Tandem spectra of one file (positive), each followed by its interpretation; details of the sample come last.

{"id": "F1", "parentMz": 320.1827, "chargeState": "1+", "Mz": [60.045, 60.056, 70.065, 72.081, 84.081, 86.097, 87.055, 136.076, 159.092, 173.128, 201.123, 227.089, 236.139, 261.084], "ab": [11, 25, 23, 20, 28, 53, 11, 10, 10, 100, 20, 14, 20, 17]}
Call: Ion formula probably C13H26N3O6+. (p = 0.56). RT = 37 s.
Assigned peaks: 60.045 = C2H6NO+; 70.065 = C4H8N+; 72.081 = C4H10N+; 84.081 = C5H10N+; 86.097 = C5H12N+; 87.055 = C3H7N2O+; 136.076 = C8H10NO+; 159.092 = C10H11N2+; 173.128 = C8H17N2O2+; 201.123 = C9H17N2O3+; 236.139 = C12H18N3O2+
Chance of each structure for C13H25N3O6 [M+H]+: Ser-Ile-Thr, CCC(C)C(NC(=O)C(N)CO)C(=O)NC(C(=O)O)C(C)O: 0.39; Ser-Leu-Thr, CC(C)CC(NC(=O)C(N)CO)C(=O)NC(C(=O)O)C(C)O: 0.03; something else: 0.58

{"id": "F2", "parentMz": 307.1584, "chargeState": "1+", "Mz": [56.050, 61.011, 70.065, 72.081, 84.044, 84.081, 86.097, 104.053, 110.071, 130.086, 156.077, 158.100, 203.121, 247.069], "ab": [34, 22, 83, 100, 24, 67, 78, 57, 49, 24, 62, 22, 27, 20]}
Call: Low-mass fragments fit 86.097 C5H12N+, 84.081 C5H10N+, 84.044 C4H6NO+, 72.081 C4H10N+, 70.065 C4H8N+, 56.050 C3H6N+. Often a marker: 86.097 (leucine or isoleucine immonium), 84.081 (lysine or pipecolate immonium), 84.044 (glutamate or glutamine fragment); isomers are possible. RT = 37 s

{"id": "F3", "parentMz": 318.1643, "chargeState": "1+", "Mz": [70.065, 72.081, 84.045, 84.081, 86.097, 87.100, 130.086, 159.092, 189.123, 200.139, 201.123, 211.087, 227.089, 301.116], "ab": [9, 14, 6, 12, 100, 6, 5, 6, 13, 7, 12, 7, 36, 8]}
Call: Ion C13H24N3O6+, likely [M+H]+ of C13H23N3O6; structure open. (p = 0.89). RT = 38 s.
Assigned peaks: 70.065 = C4H8N+; 72.081 = C4H10N+; 84.045 = C4H6NO+; 84.081 = C5H10N+; 86.097 = C5H12N+; 130.086 = C6H12NO2+; 159.092 = C10H11N2+; 189.123 = C8H17N2O3+; 200.139 = C9H18N3O2+; 201.123 = C9H17N2O3+; 227.089 = C9H13N3O4+•
Chance of each structure for C13H23N3O6 [M+H]+: gamma-Glu-Leu-Gly, CC(C)CC(NC(=O)CCC(N)C(=O)O)C(=O)NCC(=O)O: 0.16; something else: 0.84

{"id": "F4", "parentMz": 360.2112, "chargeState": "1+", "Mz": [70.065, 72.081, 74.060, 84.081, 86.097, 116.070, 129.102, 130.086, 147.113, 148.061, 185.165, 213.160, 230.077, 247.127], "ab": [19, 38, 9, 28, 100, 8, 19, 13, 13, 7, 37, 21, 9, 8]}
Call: Tentatively Leu-Val-Glu, CC(C)CC(N)C(=O)NC(C(=O)NC(CCC(=O)O)C(=O)O)C(C)C or a related isomer (C16H29N3O6, [M+H]+). Likely class: Polypeptides. (p = 0.51). RT = 41 s.
Assigned peaks: 70.065 = C4H8N+; 72.081 = C4H10N+; 74.060 = C3H8NO+; 84.081 = C5H10N+; 86.097 = C5H12N+; 116.070 = C5H10NO2+; 129.102 = C6H13N2O+; 130.086 = C6H12NO2+; 147.113 = C6H15N2O2+; 148.061 = C5H10NO4+; 185.165 = C10H21N2O+; 213.160 = C11H21N2O2+; 230.077 = C8H12N3O5+; 247.127 = C10H19N2O5+
Chance of each structure for C16H29N3O6 [M+H]+: Val-Ile-Glu, CCC(C)C(NC(=O)C(N)C(C)C)C(=O)NC(CCC(=O)O)C(=O)O: 0.06; Leu-Val-Glu, CC(C)CC(N)C(=O)NC(C(=O)NC(CCC(=O)O)C(=O)O)C(C)C: 0.04; Ile-Val-Glu, CCC(C)C(N)C(=O)NC(C(=O)NC(CCC(=O)O)C(=O)O)C(C)C: 0.04; something else: 0.86

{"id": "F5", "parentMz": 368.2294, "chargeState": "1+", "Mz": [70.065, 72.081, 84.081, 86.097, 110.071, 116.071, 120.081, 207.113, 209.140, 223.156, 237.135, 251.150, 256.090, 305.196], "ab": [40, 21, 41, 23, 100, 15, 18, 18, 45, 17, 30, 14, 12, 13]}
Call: Ion C17H30N5O4+, likely [M+H]+ of C17H29N5O4; structure open. (p = 0.96). RT = 42 s.
Assigned peaks: 70.065 = C4H8N+; 72.081 = C4H10N+; 84.081 = C5H10N+; 86.097 = C5H12N+; 110.071 = C5H8N3+; 116.071 = C5H10NO2+; 120.081 = C8H10N+; 207.113 = C11H15N2O2+; 209.140 = C10H17N4O+; 223.156 = C11H19N4O+; 237.135 = C11H17N4O2+; 251.150 = C12H19N4O2+; 305.196 = C16H25N4O2+
Chance of each structure for C17H29N5O4 [M+H]+: CCC(C)C(NC(=O)C(NC(=O)C(N)Cc1cnc[nH]1)C(C)C)C(=O)O: 0.17; CC(C)CC(NC(=O)C(NC(=O)C(N)Cc1cnc[nH]1)C(C)C)C(=O)O: 0.06; something else: 0.77

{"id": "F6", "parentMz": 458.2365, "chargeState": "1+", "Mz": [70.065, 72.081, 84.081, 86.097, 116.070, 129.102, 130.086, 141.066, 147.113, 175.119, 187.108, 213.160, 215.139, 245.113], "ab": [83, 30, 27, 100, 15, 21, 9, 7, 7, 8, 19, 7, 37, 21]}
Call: Low-mass fragments fit 147.113 C6H15N2O2+, 141.066 C6H9N2O2+, 116.070 C5H10NO2+, 86.097 C5H12N+, 84.081 C5H10N+, 72.081 C4H10N+, 70.065 C4H8N+. Often a marker: 86.097 (leucine or isoleucine immonium), 84.081 (lysine or pipecolate immonium), 70.065 (proline immonium); isomers are possible. RT = 43 s

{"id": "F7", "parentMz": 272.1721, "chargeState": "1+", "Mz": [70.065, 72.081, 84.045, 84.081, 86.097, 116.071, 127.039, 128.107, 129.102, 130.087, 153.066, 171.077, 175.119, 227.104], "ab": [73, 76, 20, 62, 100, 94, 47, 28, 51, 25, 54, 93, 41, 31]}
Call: Ion C11H22N5O3+, likely [M+H]+ of C11H21N5O3; structure open. A better scan would help confirm this. (p = 0.79). RT = 43 s.
Assigned peaks: 70.065 = C4H8N+; 72.081 = C4H10N+; 84.045 = C4H6NO+; 84.081 = C5H10N+; 86.097 = C5H12N+; 116.071 = C5H10NO2+; 127.039 = C6H7O3+; 128.107 = C7H14NO+; 129.102 = C6H13N2O+; 130.087 = C6H12NO2+; 153.066 = C7H9N2O2+; 171.077 = C7H11N2O3+; 175.119 = C6H15N4O2+

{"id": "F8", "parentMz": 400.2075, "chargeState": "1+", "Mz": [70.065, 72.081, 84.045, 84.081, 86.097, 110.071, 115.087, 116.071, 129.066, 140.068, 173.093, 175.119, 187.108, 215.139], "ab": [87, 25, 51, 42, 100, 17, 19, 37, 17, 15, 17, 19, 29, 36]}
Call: Candidate ion formulas, none certain: C18H30N3O7+ 0.18. Low-mass fragments fit 116.071 C5H10NO2+, 115.087 C5H11N2O+, 86.097 C5H12N+, 84.081 C5H10N+, 84.045 C4H6NO+, 72.081 C4H10N+, 70.065 C4H8N+. Often a marker: 86.097 (leucine or isoleucine immonium), 84.081 (lysine or pipecolate immonium), 84.045 (glutamate or glutamine fragment); isomers are possible. RT = 45 s

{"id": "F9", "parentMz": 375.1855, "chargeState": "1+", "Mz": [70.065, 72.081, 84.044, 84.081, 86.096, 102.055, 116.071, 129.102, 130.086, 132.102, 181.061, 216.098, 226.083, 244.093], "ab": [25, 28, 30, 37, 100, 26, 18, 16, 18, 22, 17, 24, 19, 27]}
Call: Ion C15H27N4O7+, likely [M+H]+ of C15H26N4O7; structure open. (p = 0.77). RT = 46 s.
Assigned peaks: 70.065 = C4H8N+; 72.081 = C4H10N+; 84.044 = C4H6NO+; 84.081 = C5H10N+; 86.096 = C5H12N+; 102.055 = C4H8NO2+; 116.071 = C5H10NO2+; 129.102 = C6H13N2O+; 130.086 = C6H12NO2+; 132.102 = C6H14NO2+; 181.061 = C8H9N2O3+; 216.098 = C8H14N3O4+; 226.083 = C9H12N3O4+; 244.093 = C9H14N3O5+
Chance of each structure for C15H26N4O7 [M+H]+: Gln-Asp-Ile, CCC(C)C(NC(=O)C(CC(=O)O)NC(=O)C(N)CCC(N)=O)C(=O)O: 0.07; Asn-Glu-Ile, CCC(C)C(NC(=O)C(CCC(=O)O)NC(=O)C(N)CC(N)=O)C(=O)O: 0.03; something else: 0.90

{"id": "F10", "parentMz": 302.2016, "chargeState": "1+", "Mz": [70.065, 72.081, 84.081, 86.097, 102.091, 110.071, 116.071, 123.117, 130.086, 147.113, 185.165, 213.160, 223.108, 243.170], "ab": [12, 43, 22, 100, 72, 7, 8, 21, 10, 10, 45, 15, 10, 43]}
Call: Low-mass fragments fit 86.097 C5H12N+, 84.081 C5H10N+, 72.081 C4H10N+, 70.065 C4H8N+. Often a marker: 86.097 (leucine or isoleucine immonium), 84.081 (lysine or pipecolate immonium); isomers are possible. RT = 47 s

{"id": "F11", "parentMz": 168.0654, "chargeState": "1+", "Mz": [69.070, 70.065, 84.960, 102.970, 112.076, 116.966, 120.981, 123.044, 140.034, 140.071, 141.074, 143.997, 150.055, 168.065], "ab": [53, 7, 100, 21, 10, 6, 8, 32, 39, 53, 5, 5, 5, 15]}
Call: Ion formula probably C8H10NO3+. (p = 0.50). RT = 47 s.
Assigned peaks: 69.070 = C5H9+; 70.065 = C4H8N+; 112.076 = C6H10NO+; 123.044 = C7H7O2+; 140.034 = C6H6NO3+; 140.071 = C7H10NO2+; 150.055 = C8H8NO2+; 168.065 = C8H10NO3+ precursor

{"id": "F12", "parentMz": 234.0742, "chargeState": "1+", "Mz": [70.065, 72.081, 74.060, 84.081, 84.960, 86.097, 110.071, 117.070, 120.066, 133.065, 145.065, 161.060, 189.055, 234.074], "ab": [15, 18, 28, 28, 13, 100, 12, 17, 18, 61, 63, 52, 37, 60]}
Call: Ion C10H13NNaO4+, likely [M+Na]+ of C10H13NO4; structure open. Another ion of the same compound would help confirm this. (p = 0.70). RT = 48 s.
Assigned peaks: 70.065 = C4H8N+; 72.081 = C4H10N+; 74.060 = C3H8NO+; 84.081 = C5H10N+; 117.070 = C9H9+; 120.066 = C4H10NO3+; 133.065 = C9H9O+; 145.065 = C10H9O+; 161.060 = C10H9O2+; 234.074 = C10H13NNaO4+ precursor

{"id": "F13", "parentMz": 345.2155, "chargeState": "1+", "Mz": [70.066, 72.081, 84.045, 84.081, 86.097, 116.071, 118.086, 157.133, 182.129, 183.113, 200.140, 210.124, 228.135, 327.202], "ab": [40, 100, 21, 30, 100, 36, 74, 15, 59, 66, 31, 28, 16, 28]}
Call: Tentatively Gln-Val-Val, CC(C)C(NC(=O)C(NC(=O)C(N)CCC(N)=O)C(C)C)C(=O)O or a related isomer (C15H28N4O5, [M+H]+). (p = 0.51). RT = 50 s.
Assigned peaks: 70.066 = C4H8N+; 72.081 = C4H10N+; 84.045 = C4H6NO+; 84.081 = C5H10N+; 86.097 = C5H12N+; 116.071 = C5H10NO2+; 118.086 = C5H12NO2+; 157.133 = C8H17N2O+; 182.129 = C9H16N3O+; 183.113 = C9H15N2O2+; 200.140 = C9H18N3O2+; 210.124 = C10H16N3O2+; 228.135 = C10H18N3O3+; 327.202 = C15H27N4O4+
Chance of each structure for C15H28N4O5 [M+H]+: Gln-Val-Val, CC(C)C(NC(=O)C(NC(=O)C(N)CCC(N)=O)C(C)C)C(=O)O: 0.39; something else: 0.61

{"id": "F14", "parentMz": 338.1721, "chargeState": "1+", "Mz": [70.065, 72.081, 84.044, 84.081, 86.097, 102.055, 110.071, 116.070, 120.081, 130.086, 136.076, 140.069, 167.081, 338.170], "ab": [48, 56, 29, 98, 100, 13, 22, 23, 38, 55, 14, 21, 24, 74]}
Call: Ion C16H24N3O5+, likely [M+H]+ of C16H23N3O5; structure open. (p = 0.74). RT = 51 s.
Assigned peaks: 70.065 = C4H8N+; 72.081 = C4H10N+; 84.044 = C4H6NO+; 84.081 = C5H10N+; 86.097 = C5H12N+; 102.055 = C4H8NO2+; 110.071 = C5H8N3+; 116.070 = C5H10NO2+; 120.081 = C8H10N+; 130.086 = C6H12NO2+; 136.076 = C8H10NO+; 167.081 = C8H11N2O2+; 338.170 = C16H24N3O5+ precursor

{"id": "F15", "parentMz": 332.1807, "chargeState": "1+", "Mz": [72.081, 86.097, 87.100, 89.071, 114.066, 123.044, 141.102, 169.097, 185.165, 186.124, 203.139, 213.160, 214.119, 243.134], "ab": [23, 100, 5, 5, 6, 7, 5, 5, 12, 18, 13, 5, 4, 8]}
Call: Ion formula probably C14H26N3O6+. (p = 0.56). RT = 53 s.
Assigned peaks: 72.081 = C4H10N+; 86.097 = C5H12N+; 89.071 = C3H9N2O+; 114.066 = C4H8N3O+; 123.044 = C7H7O2+; 141.102 = C7H13N2O+; 169.097 = C8H13N2O2+; 185.165 = C10H21N2O+; 186.124 = C8H16N3O2+; 203.139 = C9H19N2O3+; 213.160 = C11H21N2O2+; 214.119 = C9H16N3O3+; 243.134 = C11H19N2O4+

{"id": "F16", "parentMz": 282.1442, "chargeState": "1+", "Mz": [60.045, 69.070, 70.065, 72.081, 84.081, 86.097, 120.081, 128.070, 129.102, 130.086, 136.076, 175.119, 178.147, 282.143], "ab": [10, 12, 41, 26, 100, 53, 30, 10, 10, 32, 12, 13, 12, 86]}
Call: Ion C11H21N3NaO4+, likely [M+Na]+ of C11H21N3O4; structure open. Another ion of the same compound would help confirm this. (p = 0.77). RT = 56 s.
Assigned peaks: 60.045 = C2H6NO+; 69.070 = C5H9+; 70.065 = C4H8N+; 72.081 = C4H10N+; 84.081 = C5H10N+; 86.097 = C5H12N+; 120.081 = C8H10N+; 128.070 = C6H10NO2+; 129.102 = C6H13N2O+; 130.086 = C6H12NO2+; 136.076 = C8H10NO+; 282.143 = C11H21N3NaO4+ precursor

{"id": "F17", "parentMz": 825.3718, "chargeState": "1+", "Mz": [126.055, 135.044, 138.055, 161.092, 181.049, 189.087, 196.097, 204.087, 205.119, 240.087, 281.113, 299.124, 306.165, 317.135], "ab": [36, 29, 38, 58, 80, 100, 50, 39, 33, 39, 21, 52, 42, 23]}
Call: No confident match or formula. RT = 57 s

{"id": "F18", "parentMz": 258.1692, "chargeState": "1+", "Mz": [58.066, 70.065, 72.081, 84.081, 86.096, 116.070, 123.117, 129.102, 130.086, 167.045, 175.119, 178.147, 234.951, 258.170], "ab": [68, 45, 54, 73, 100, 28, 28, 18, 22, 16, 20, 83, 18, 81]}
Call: Ion formula probably C13H24NO4+. (p = 0.60). RT = 58 s.
Assigned peaks: 58.066 = C3H8N+; 70.065 = C4H8N+; 72.081 = C4H10N+; 84.081 = C5H10N+; 86.096 = C5H12N+; 116.070 = C5H10NO2+; 123.117 = C9H15+; 130.086 = C6H12NO2+; 258.170 = C13H24NO4+ precursor
Chance of each structure for C13H23NO4 [M+H]+: 4-oxo-4-(2,2,6,6-tetramethylpiperidin-4-yl)oxybutanoic acid, CC1(C)CC(OC(=O)CCC(=O)O)CC(C)(C)N1: 0.15; something else: 0.85

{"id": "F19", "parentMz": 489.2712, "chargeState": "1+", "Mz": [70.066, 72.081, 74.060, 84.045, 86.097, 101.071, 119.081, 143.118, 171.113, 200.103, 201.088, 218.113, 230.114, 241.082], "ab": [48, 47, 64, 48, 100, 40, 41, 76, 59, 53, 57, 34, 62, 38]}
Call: Ion formula probably C25H37N4O6+. The call may need more than this one scan. (p = 0.62). RT = 59 s.
Assigned peaks: 70.066 = C4H8N+; 72.081 = C4H10N+; 74.060 = C3H8NO+; 84.045 = C4H6NO+; 86.097 = C5H12N+; 101.071 = C4H9N2O+; 119.081 = C4H11N2O2+; 143.118 = C7H15N2O+; 171.113 = C8H15N2O2+; 200.103 = C8H14N3O3+; 201.088 = C8H13N2O4+; 218.113 = C8H16N3O4+; 230.114 = C9H16N3O4+; 241.082 = C10H13N2O5+

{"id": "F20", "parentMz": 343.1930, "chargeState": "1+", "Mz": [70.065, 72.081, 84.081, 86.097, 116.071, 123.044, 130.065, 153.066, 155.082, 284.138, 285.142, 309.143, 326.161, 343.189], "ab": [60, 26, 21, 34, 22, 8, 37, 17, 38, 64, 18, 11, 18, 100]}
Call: Low-mass fragments fit 130.065 C9H8N+, 116.071 C5H10NO2+, 86.097 C5H12N+, 84.081 C5H10N+, 72.081 C4H10N+, 70.065 C4H8N+. Often a marker: 130.065 (indole methylene), 86.097 (leucine or isoleucine immonium), 84.081 (lysine or pipecolate immonium); isomers are possible. RT = 60 s

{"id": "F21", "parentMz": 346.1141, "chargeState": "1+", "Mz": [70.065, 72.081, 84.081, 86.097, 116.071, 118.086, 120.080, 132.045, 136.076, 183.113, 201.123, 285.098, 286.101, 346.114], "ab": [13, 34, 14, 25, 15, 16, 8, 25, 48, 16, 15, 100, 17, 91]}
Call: Candidate ion formulas, none certain: C11H22N3NaO6P+ 0.16. Low-mass fragments fit 120.080 C8H10N+, 118.086 C5H12NO2+, 116.071 C5H10NO2+, 86.097 C5H12N+, 84.081 C5H10N+, 72.081 C4H10N+, 70.065 C4H8N+. Often a marker: 86.097 (leucine or isoleucine immonium); isomers are possible. RT = 60 s

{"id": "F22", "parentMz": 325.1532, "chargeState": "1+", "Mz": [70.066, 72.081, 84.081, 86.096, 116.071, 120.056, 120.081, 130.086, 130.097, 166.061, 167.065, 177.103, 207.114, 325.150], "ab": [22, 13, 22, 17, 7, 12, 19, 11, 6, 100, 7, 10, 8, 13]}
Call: Ion formula probably C14H21N4O5+. Likely class: Carboxylic acids and derivatives. (p = 0.66). RT = 61 s.
Assigned peaks: 70.066 = C4H8N+; 72.081 = C4H10N+; 84.081 = C5H10N+; 86.096 = C5H12N+; 116.071 = C5H10NO2+; 120.056 = C6H6N3+; 120.081 = C8H10N+; 130.086 = C6H12NO2+; 130.097 = C5H12N3O+; 166.061 = C7H8N3O2+; 177.103 = C10H13N2O+; 207.114 = C11H15N2O2+; 325.150 = C14H21N4O5+ precursor

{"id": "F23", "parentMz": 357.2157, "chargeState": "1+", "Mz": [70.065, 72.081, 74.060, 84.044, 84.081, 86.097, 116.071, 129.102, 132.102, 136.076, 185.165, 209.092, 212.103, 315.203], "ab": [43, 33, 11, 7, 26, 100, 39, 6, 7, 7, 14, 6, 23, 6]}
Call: Tentatively Gln-Leu-Pro, CC(C)CC(NC(=O)C(N)CCC(N)=O)C(=O)N1CCCC1C(=O)O or a related isomer (C16H28N4O5, [M+H]+). (p = 0.50). RT = 65 s.
Assigned peaks: 70.065 = C4H8N+; 72.081 = C4H10N+; 74.060 = C3H8NO+; 84.044 = C4H6NO+; 84.081 = C5H10N+; 86.097 = C5H12N+; 116.071 = C5H10NO2+; 129.102 = C6H13N2O+; 132.102 = C6H14NO2+; 136.076 = C8H10NO+; 185.165 = C10H21N2O+; 209.092 = C10H13N2O3+; 212.103 = C9H14N3O3+; 315.203 = C14H27N4O4+

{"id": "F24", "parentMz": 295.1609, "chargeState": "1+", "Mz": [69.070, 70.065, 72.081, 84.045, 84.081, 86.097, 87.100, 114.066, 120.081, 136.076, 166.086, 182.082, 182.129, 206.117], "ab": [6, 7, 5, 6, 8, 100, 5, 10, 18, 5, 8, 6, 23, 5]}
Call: Candidate ion formulas, none certain: C10H23N4O6+ 0.12. Low-mass fragments fit 86.097 C5H12N+, 84.081 C5H10N+, 84.045 C4H6NO+, 72.081 C4H10N+, 70.065 C4H8N+, 69.070 C5H9+. Often a marker: 86.097 (leucine or isoleucine immonium); isomers are possible. RT = 66 s

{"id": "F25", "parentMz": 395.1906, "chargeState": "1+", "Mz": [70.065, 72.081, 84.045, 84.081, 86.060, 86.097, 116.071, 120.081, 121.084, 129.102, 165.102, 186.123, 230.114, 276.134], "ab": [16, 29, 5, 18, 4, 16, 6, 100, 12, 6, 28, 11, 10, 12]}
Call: Likely Phe-Gln-Thr, CC(O)C(NC(=O)C(CCC(N)=O)NC(=O)C(N)Cc1ccccc1)C(=O)O or a close isomer (C18H26N4O6, [M+H]+). Likely class: Polypeptides. (p = 0.72). RT = 66 s.
Assigned peaks: 70.065 = C4H8N+; 72.081 = C4H10N+; 84.045 = C4H6NO+; 84.081 = C5H10N+; 86.060 = C4H8NO+; 86.097 = C5H12N+; 116.071 = C5H10NO2+; 120.081 = C8H10N+; 129.102 = C6H13N2O+; 165.102 = C9H13N2O+; 186.123 = C8H16N3O2+; 230.114 = C9H16N3O4+; 276.134 = C14H18N3O3+
Chance of each structure for C18H26N4O6 [M+H]+: Phe-Gln-Thr, CC(O)C(NC(=O)C(CCC(N)=O)NC(=O)C(N)Cc1ccccc1)C(=O)O: 0.72; something else: 0.28

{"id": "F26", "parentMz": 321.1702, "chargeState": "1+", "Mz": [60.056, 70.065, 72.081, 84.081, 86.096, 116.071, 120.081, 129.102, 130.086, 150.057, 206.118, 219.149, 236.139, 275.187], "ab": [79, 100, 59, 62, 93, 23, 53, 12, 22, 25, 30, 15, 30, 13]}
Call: Low-mass fragments fit 120.081 C8H10N+, 116.071 C5H10NO2+, 86.096 C5H12N+, 84.081 C5H10N+, 72.081 C4H10N+, 70.065 C4H8N+. Often a marker: 120.081 (phenylalanine immonium), 86.096 (leucine or isoleucine immonium), 84.081 (lysine or pipecolate immonium); isomers are possible. RT = 68 s

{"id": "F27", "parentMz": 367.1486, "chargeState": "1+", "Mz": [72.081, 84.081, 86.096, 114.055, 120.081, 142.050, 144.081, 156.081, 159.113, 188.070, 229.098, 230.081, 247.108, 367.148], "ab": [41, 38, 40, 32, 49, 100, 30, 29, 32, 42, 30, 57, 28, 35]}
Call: Ion C17H23N2O7+, likely [M+H]+ of C17H22N2O7; structure open. (p = 0.72). RT = 70 s.
Assigned peaks: 72.081 = C4H10N+; 84.081 = C5H10N+; 86.096 = C5H12N+; 114.055 = C5H8NO2+; 120.081 = C8H10N+; 142.050 = C6H8NO3+; 144.081 = C10H10N+; 156.081 = C11H10N+; 159.113 = C7H15N2O2+; 188.070 = C11H10NO2+; 229.098 = C13H13N2O2+; 230.081 = C13H12NO3+; 247.108 = C13H15N2O3+; 367.148 = C17H23N2O7+ precursor

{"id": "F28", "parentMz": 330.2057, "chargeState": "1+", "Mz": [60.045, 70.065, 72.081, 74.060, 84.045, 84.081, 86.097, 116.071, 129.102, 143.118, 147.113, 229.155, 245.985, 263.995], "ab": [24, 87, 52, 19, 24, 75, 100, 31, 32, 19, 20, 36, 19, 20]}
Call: Low-mass fragments fit 116.071 C5H10NO2+, 86.097 C5H12N+, 84.081 C5H10N+, 84.045 C4H6NO+, 74.060 C3H8NO+, 72.081 C4H10N+, 70.065 C4H8N+, 60.045 C2H6NO+. Often a marker: 86.097 (leucine or isoleucine immonium), 84.081 (lysine or pipecolate immonium), 84.045 (glutamate or glutamine fragment); isomers are possible. RT = 72 s

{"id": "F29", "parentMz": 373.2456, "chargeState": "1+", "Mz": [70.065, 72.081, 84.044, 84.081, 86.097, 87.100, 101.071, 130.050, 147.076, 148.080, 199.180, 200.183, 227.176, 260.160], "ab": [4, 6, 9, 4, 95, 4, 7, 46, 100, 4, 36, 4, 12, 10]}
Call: Tentatively Ile-Ile-Gln, CCC(C)C(N)C(=O)NC(C(=O)NC(CCC(N)=O)C(=O)O)C(C)CC or a related isomer (C17H32N4O5, [M+H]+). (p = 0.52). RT = 75 s.
Assigned peaks: 70.065 = C4H8N+; 72.081 = C4H10N+; 84.044 = C4H6NO+; 84.081 = C5H10N+; 86.097 = C5H12N+; 101.071 = C4H9N2O+; 130.050 = C5H8NO3+; 147.076 = C5H11N2O3+; 199.180 = C11H23N2O+; 227.176 = C12H23N2O2+; 260.160 = C11H22N3O4+
Chance of each structure for C17H32N4O5 [M+H]+: Ile-Ile-Gln, CCC(C)C(N)C(=O)NC(C(=O)NC(CCC(N)=O)C(=O)O)C(C)CC: 0.12; Ile-Leu-Gln, CCC(C)C(N)C(=O)NC(CC(C)C)C(=O)NC(CCC(N)=O)C(=O)O: 0.04; Leu-Leu-Gln, CC(C)CC(N)C(=O)NC(CC(C)C)C(=O)NC(CCC(N)=O)C(=O)O: 0.03; something else: 0.81

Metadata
Source: Mus musculus
MS platform: Q Exactive
Study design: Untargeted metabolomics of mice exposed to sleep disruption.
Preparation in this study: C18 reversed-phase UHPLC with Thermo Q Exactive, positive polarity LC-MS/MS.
Strain: C57BL/6N
Method: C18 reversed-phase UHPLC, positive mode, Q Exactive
Treatment: sleep disruption (group not specified)
Dataset: ONR MouseStudy
Accession: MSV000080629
